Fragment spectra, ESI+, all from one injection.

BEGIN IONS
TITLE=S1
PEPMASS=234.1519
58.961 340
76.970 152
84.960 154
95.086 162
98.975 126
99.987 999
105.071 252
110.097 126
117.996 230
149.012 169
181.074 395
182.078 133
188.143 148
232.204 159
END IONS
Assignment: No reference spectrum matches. Formula: undetermined. Eluted at 29.7 min.

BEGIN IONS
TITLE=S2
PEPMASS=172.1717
56.964 144
57.070 196 C4H9+ (loss of C6H13NO)
67.055 201 C5H7+ (loss of C5H15NO)
70.065 226 C4H8N+ (loss of C6H14O)
72.045 204 C3H6NO+ (loss of C7H16)
82.014 151
88.013 165
88.953 147
98.096 143 C6H12N+ (loss of C4H10O)
100.075 604 C5H10NO+ (loss of C5H12)
107.087 130
122.020 152
130.122 156 C7H16NO+ (loss of C3H6)
172.170 999 C10H22NO+ (precursor)
END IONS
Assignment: Ion formula probably C10H22NO+. Eluted at 29.7 min.
Candidates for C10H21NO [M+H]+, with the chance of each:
  0.25 WS-23, CNC(=O)C(C)(C(C)C)C(C)C
  0.75 other

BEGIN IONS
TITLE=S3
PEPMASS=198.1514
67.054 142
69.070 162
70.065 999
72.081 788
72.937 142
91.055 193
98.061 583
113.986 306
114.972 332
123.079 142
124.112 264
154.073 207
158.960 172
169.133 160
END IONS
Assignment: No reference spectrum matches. Tentative formulas, best first: C11H20NO2+ (53% of fragment height). Eluted at 29.7 min.

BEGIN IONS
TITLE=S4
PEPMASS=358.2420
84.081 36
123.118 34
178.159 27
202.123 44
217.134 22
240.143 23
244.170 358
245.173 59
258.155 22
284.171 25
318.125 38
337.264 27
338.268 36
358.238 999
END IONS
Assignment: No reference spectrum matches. Tentative formulas, best first: C22H32NO3+ (42% of fragment height). Fragments with one fitting formula: 84.081 C5H10N+. Eluted at 29.8 min.

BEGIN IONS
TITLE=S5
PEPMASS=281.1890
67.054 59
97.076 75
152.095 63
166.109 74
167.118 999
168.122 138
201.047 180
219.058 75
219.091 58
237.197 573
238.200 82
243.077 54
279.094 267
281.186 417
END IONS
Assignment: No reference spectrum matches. Tentative formulas, best first: C15H25N2O3+ (34% of fragment height). Neutral losses: CO2 to 237.197. Eluted at 29.8 min.

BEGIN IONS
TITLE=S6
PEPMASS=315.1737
81.071 100 C6H9+
85.065 80 C5H9O+
95.086 70 C7H11+
97.077 74 C5H9N2+
105.070 59 C8H9+
123.117 57 C9H15+ (loss of C9H8N2O3)
166.109 68
167.119 999 C9H15N2O+ (loss of C9H8O2)
168.122 216
268.261 67
271.180 406 C17H23N2O+ (loss of CO2)
272.182 97
313.203 55
315.172 351 C18H23N2O3+ (precursor)
END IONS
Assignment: Likely formula C18H22N2O3 ([M+H]+, ion C18H23N2O3+). Eluted at 29.8 min.

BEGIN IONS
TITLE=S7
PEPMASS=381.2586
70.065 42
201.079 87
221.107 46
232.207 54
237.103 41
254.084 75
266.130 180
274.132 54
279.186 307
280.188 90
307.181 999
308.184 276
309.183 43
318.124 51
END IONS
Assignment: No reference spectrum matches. Tentative formulas, best first: C24H33N2O2+ (52% of fragment height). Eluted at 29.8 min.

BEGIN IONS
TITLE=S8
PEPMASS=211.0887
56.965 28
70.065 178
84.960 96
86.097 88
98.060 43
131.001 33
169.076 85 C11H9N2+ (loss of C2H2O)
183.150 49
184.113 28
185.070 46
193.076 449 C13H9N2+ (loss of H2O)
194.079 33
194.096 34
211.087 999 C13H11N2O+ (precursor)
END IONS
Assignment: Ion formula probably C13H11N2O+. This spectrum alone may not be enough to confirm it. Eluted at 29.9 min.

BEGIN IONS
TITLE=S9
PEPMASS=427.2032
70.066 28
81.070 33
195.055 29
196.134 29
212.082 100 C12H10N3O+
213.068 55
220.935 28
238.110 26
262.134 50 C17H16N3+ (loss of C5H11NO5)
273.088 31
280.145 999 C17H18N3O+ (loss of C5H9NO4)
281.148 220
289.138 26
318.123 31
END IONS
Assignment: Likely formula C22H26N4O5 ([M+H]+, ion C22H27N4O5+). Class: Carboxylic acids and derivatives. Eluted at 29.9 min.
Candidates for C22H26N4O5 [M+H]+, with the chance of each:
  0.30 CC(C)CC(NC(=O)c1cc2c(cn1)[nH]c1ccccc12)C(=O)NC(C(=O)O)C(C)O
  0.29 CCC(C)C(NC(=O)c1cc2c(cn1)[nH]c1ccccc12)C(=O)NC(C(=O)O)C(C)O
  0.41 other

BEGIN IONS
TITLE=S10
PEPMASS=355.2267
77.006 77
78.984 60
101.041 67
115.056 51
128.071 489 C6H10NO2+
137.063 80
196.133 999 C11H18NO2+ (loss of C7H13NO3)
197.136 182
258.156 89
289.107 53
312.165 56
336.237 80
337.264 121
353.234 57
END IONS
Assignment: Ion formula probably C18H31N2O5+. Eluted at 29.9 min.

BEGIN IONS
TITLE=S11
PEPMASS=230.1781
67.054 77 C5H7+ (loss of C7H17NO3)
69.070 106 C5H9+ (loss of C7H15NO3)
71.085 696 C5H11+ (loss of C7H13NO3)
76.039 999 C2H6NO2+ (loss of C10H18O)
81.070 315 C6H9+ (loss of C6H15NO3)
83.086 79 C6H11+ (loss of C6H13NO3)
85.101 384 C6H13+ (loss of C6H11NO3)
87.081 88 C5H11O+ (loss of C7H13NO2)
91.053 107 C7H7+ (loss of C5H17NO3)
95.086 324 C7H11+ (loss of C5H13NO3)
144.045 145
197.041 79
199.123 133
211.084 117
END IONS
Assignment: [M+H]+ of C12H23NO3; a weak lead is Gly-C10:0, CCCCCCCCCC(=O)NCC(=O)O or something close to it. A better scan would help confirm this. Eluted at 30.0 min.
Candidates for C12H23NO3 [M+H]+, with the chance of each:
  0.32 Gly-C10:0, CCCCCCCCCC(=O)NCC(=O)O
  0.68 other

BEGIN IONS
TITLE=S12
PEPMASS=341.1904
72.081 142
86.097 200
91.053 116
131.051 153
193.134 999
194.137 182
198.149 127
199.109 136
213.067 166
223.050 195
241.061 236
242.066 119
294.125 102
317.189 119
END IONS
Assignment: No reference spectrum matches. Tentative formulas, best first: C20H25N2O3+ (56% of fragment height). Top candidate: [M+H]+ of C20H24N2O3. Assuming C20H25N2O3+: peaks explained: 241.061 C13H9N2O3+, 213.067 C12H9N2O2+, 199.109 C9H15N2O3+, 198.149 C11H20NO2+, 193.134 C11H17N2O+, 91.053 C7H7+, 86.097 C5H12N+, 72.081 C4H10N+. Eluted at 30.1 min.

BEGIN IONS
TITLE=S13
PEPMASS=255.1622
83.085 175 C6H11+ (loss of C8H12O4)
84.960 163
91.054 231 C7H7+ (loss of C7H16O4)
95.085 199 C7H11+ (loss of C7H12O4)
99.044 158 C5H7O2+ (loss of C9H16O2)
99.988 180
109.102 357 C8H13+ (loss of C6H10O4)
119.085 187 C9H11+ (loss of C5H12O4)
135.081 153 C9H11O+ (loss of C5H12O3)
149.132 231 C11H17+ (loss of C3H6O4)
151.150 169
167.143 232 C11H19O+ (loss of C3H4O3)
195.138 999 C12H19O2+ (loss of C2H4O2)
223.088 163
END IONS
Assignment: Likely formula C14H22O4 ([M+H]+, ion C14H23O4+). A better scan would help confirm this. Eluted at 30.1 min.

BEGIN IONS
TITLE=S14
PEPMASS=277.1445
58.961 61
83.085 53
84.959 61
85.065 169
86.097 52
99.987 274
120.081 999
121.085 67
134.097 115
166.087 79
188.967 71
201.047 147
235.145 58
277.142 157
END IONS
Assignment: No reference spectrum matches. Formula: undetermined. Fragments with one fitting formula: 134.097 C9H12N+, 85.065 C5H9O+, 83.085 C6H11+. Eluted at 30.2 min.

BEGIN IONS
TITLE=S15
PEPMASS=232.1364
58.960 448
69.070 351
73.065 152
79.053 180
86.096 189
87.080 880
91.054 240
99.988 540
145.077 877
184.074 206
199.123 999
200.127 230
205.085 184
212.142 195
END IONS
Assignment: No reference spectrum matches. Formula: undetermined. Fragments with one fitting formula: 87.080 C5H11O+, 86.096 C5H12N+, 73.065 C4H9O+, 69.070 C5H9+. Eluted at 30.2 min.

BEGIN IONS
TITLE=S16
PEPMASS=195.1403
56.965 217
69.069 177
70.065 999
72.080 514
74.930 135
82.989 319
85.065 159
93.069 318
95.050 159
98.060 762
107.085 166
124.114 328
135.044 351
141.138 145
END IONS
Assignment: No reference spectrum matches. Formula: undetermined. Fragments with one fitting formula: 95.050 C6H7O+, 85.065 C5H9O+. Eluted at 30.2 min.

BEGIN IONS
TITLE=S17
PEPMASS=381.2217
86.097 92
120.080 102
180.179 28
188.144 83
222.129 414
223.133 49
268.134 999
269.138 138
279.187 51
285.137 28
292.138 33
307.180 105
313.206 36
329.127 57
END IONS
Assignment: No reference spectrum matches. Tentative formulas, best first: C23H29N2O3+ (68% of fragment height). Fragments with one fitting formula: 120.080 C8H10N+, 86.097 C5H12N+. Eluted at 30.2 min.

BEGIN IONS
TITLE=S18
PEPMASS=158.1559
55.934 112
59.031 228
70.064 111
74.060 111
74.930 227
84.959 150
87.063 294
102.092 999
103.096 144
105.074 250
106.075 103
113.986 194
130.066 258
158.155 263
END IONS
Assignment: Ion formula probably C9H20NO+. A better scan would help confirm this. Some main peaks are unassigned, so the spectrum may be mixed. Eluted at 30.2 min.

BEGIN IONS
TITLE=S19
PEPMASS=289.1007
69.069 30
91.055 40 C7H7+ (loss of C11H6N2O2)
167.061 148 C11H7N2+ (loss of C7H6O2)
182.155 46
185.071 999 C11H9N2O+ (loss of C7H4O)
186.075 116
195.056 65 C12H7N2O+ (loss of C6H6O)
213.066 138 C12H9N2O2+ (loss of C6H4)
214.067 36
232.207 30
242.154 120
242.174 41
243.159 32
289.098 68 C18H13N2O2+ (precursor)
END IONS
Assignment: Likely formula C18H12N2O2 ([M+H]+, ion C18H13N2O2+). Eluted at 30.3 min.
Candidates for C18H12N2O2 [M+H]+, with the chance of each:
  0.45 Eudistomin y1, O=C(c1ccc(O)cc1)c1nccc2c1[nH]c1ccccc12
  0.55 other

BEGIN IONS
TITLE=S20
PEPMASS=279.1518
85.102 82 C6H13+ (loss of C12H6N2O)
86.098 53
107.085 80 C8H11+ (loss of C10H8N2O)
120.031 78
120.081 611 C8H10N+ (loss of C10H9NO)
121.102 58 C9H13+ (loss of C9H6N2O)
134.097 999 C9H12N+ (loss of C9H7NO)
135.100 90
162.091 68 C10H12NO+ (loss of C8H7N)
180.100 65
201.046 295
219.057 202
235.145 87
277.177 51
END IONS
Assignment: Likely formula C18H18N2O ([M+H]+, ion C18H19N2O+). Eluted at 30.3 min.

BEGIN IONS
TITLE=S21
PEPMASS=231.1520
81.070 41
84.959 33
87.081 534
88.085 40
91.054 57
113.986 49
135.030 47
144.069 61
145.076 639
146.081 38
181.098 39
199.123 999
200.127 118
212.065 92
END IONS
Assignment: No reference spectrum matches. Tentative formulas, best first: C14H19N2O+ (49% of fragment height). Neutral losses: CH4O to 199.123. Fragments with one fitting formula: 87.081 C5H11O+. Eluted at 30.3 min.

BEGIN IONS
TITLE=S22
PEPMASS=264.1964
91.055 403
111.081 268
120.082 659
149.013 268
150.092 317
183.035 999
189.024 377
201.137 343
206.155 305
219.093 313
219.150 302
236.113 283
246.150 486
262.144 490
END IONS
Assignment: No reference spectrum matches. Formula: undetermined. Fragments with one fitting formula: 111.081 C7H11O+, 91.055 C7H7+. Eluted at 30.3 min.

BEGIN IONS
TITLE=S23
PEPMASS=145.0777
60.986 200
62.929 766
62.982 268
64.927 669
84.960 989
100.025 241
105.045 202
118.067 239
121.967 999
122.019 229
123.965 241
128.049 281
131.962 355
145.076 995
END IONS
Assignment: Ion formula probably C9H9N2+. This spectrum alone may not be enough to confirm it. Some main peaks are unassigned, so the spectrum may be mixed. Eluted at 30.3 min.

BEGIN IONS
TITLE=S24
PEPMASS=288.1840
69.070 91 C5H9+
81.071 86
124.076 89 C7H10NO+ (loss of C7H16O4)
131.003 74
135.032 115 C7H5NO2+•
156.101 64
182.155 442 C11H20NO+ (loss of C3H6O4)
183.159 67
185.071 999
200.163 63
213.067 97
228.158 66
242.154 139
242.175 595 C13H24NO3+ (loss of CH2O2)
END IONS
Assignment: Ion formula probably C14H26NO5+. Eluted at 30.4 min.

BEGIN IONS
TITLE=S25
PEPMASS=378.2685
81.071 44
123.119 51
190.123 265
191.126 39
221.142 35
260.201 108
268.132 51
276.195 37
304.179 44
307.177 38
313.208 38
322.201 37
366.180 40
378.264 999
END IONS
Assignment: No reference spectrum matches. Tentative formulas, best first: C22H36NO4+ (51% of fragment height). Assuming C22H36NO4+: fragments: 322.201 C18H28NO4+, 276.195 C17H26NO2+, 260.201 C17H26NO+, 190.123 C12H16NO+, 81.071 C6H9+. Eluted at 30.4 min.

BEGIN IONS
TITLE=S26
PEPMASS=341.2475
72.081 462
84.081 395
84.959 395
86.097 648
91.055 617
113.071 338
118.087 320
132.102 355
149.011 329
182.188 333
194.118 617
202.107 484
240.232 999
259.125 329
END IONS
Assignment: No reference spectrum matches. Formula: undetermined. Fragments with one fitting formula: 132.102 C6H14NO2+, 118.087 C5H12NO2+, 113.071 C5H9N2O+, 86.097 C5H12N+, 84.081 C5H10N+, 72.081 C4H10N+. Eluted at 30.4 min.

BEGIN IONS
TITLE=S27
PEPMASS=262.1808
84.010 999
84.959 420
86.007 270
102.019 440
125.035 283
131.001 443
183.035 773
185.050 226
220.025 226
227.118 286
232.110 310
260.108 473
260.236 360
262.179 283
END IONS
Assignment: The ion is C14H25NNaO2+. Another ion of the same compound would help confirm this. Some main peaks are unassigned, so the spectrum may be mixed. Eluted at 30.4 min.

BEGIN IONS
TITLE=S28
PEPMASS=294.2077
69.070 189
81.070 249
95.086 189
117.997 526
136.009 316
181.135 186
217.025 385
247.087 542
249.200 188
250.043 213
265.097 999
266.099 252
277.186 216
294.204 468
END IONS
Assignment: The ion is C15H29NNaO3+. Another ion of the same compound would help confirm this. Some main peaks are unassigned, so the spectrum may be mixed. Eluted at 30.5 min.

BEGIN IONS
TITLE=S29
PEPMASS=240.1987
67.055 517 C5H7+ (loss of C9H19NO2)
69.070 220 C5H9+ (loss of C9H17NO2)
71.086 277 C5H11+ (loss of C9H15NO2)
79.054 416 C6H7+ (loss of C8H19NO2)
81.070 808 C6H9+ (loss of C8H17NO2)
85.064 212 C5H9O+ (loss of C9H17NO)
93.071 591
95.086 999 C7H11+ (loss of C7H15NO2)
97.101 266 C7H13+ (loss of C7H13NO2)
107.086 417 C8H11+ (loss of C6H15NO2)
109.101 234 C8H13+ (loss of C6H13NO2)
113.986 225
121.102 378 C9H13+ (loss of C5H13NO2)
135.117 228 C10H15+ (loss of C4H11NO2)
END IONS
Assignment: Likely formula C14H22O2 ([M+NH4]+, ion C14H26NO2+). Eluted at 30.5 min.

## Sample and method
Instrument: maXis
Preparation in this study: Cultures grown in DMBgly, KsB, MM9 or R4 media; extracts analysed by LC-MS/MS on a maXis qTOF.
Run details: run type: medium control; medium: MM9
Title: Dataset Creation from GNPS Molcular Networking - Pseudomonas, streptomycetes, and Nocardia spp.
